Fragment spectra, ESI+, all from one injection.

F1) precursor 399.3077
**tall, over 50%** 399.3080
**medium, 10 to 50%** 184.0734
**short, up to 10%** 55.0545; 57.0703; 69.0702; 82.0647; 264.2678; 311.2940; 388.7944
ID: Ranked ion formulas (unconfirmed): C21H44NaO5+ (66% of fragment height). Small ions: 82.0647 C5H8N+, 69.0702 C5H9+, 57.0703 C4H9+, 55.0545 C4H7+. Observed at 7.4 min.

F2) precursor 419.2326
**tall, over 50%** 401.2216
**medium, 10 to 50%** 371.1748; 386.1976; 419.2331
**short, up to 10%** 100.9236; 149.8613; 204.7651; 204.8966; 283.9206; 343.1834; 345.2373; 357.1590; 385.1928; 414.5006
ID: Ranked ion formulas (unconfirmed): C26H31N2O3+ (46% of fragment height). The first would be C26H30N2O3 as [M+H]+. Under C26H31N2O3+: assigned ions: 401.2216 C26H29N2O2+, 371.1748 C24H23N2O2+, 357.1590 C23H21N2O2+. Mass differences fit H2O to 401.2216. Observed at 6.2 min.

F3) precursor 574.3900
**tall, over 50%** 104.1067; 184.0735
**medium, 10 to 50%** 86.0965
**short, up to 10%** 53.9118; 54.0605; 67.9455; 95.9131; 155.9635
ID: Small ions: 104.1067 C5H14NO+, 86.0965 C5H12N+. Often a marker: 104.1067 (choline); isomers are possible. Observed at 6.7 min.

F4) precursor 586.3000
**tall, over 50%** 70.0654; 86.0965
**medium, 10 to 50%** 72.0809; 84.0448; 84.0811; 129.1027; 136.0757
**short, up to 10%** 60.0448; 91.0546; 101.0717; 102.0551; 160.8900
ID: Small ions: 136.0757 C8H10NO+, 129.1027 C6H13N2O+, 102.0551 C4H8NO2+, 91.0546 C7H7+, 86.0965 C5H12N+, 84.0811 C5H10N+, 84.0448 C4H6NO+, 72.0809 C4H10N+, 70.0654 C4H8N+. Often a marker: 136.0757 (tyrosine immonium), 86.0965 (leucine or isoleucine immonium), 84.0811 (lysine or pipecolate immonium); isomers are possible. Observed at 4.4 min.

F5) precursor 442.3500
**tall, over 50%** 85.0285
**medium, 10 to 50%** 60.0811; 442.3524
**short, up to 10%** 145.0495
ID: Ion formula C25H48NO5+; adduct and structure open. Observed at 6.1 min.
Peaks:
  60.0811: C3H10N+
  85.0285: C4H5O2+
  145.0495: C6H9O4+
  442.3524: C25H48NO5+ (precursor)

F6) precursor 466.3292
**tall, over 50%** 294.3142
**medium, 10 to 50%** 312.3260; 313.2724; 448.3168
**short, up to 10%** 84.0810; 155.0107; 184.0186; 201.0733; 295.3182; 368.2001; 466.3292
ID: Ion formula C23H49NO6P+; adduct and structure open. Observed at 6.9 min.

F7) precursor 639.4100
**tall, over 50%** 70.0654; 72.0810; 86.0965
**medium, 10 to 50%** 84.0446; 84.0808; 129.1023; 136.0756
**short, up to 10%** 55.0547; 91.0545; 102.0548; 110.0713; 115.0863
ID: Small ions: 136.0756 C8H10NO+, 129.1023 C6H13N2O+, 115.0863 C5H11N2O+, 110.0713 C5H8N3+, 102.0548 C4H8NO2+, 91.0545 C7H7+, 86.0965 C5H12N+, 84.0808 C5H10N+, 84.0446 C4H6NO+, 72.0810 C4H10N+, 70.0654 C4H8N+, 55.0547 C4H7+. Often a marker: 136.0756 (tyrosine immonium), 86.0965 (leucine or isoleucine immonium), 84.0808 (lysine or pipecolate immonium); isomers are possible. Observed at 4.3 min.

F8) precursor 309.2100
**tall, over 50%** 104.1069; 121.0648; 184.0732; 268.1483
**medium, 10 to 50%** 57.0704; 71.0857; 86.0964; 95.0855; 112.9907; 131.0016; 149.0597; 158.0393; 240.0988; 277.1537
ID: Small ions: 104.1069 C5H14NO+, 95.0855 C7H11+, 86.0964 C5H12N+, 71.0857 C5H11+, 57.0704 C4H9+. Often a marker: 104.1069 (choline); isomers are possible. Observed at 6.2 min.

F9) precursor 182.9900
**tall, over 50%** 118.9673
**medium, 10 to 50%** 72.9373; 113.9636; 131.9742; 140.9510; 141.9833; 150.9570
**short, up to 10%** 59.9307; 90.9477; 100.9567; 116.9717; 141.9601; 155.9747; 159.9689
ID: Likely inorganic or metal-containing ion. Observed at 12.0 min.

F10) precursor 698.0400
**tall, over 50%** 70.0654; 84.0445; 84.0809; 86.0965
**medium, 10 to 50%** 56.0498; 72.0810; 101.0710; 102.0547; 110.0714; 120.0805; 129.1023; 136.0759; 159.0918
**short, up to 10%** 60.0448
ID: Small ions: 159.0918 C10H11N2+, 136.0759 C8H10NO+, 129.1023 C6H13N2O+, 120.0805 C8H10N+, 110.0714 C5H8N3+, 102.0547 C4H8NO2+, 101.0710 C4H9N2O+, 86.0965 C5H12N+, 84.0809 C5H10N+, 84.0445 C4H6NO+, 72.0810 C4H10N+, 70.0654 C4H8N+, 60.0448 C2H6NO+, 56.0498 C3H6N+. Often a marker: 136.0759 (tyrosine immonium), 120.0805 (phenylalanine immonium), 110.0714 (histidine immonium); isomers are possible. Observed at 4.5 min.

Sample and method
Source: Mus musculus
Acquired on: Q Exactive
Material: uterus
Extract: methanol-water (1:1)
Method: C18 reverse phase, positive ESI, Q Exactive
Sex: female
Title: ABX 3D Mouse Plates 17-21
Keywords: Antibiotics, mouse models
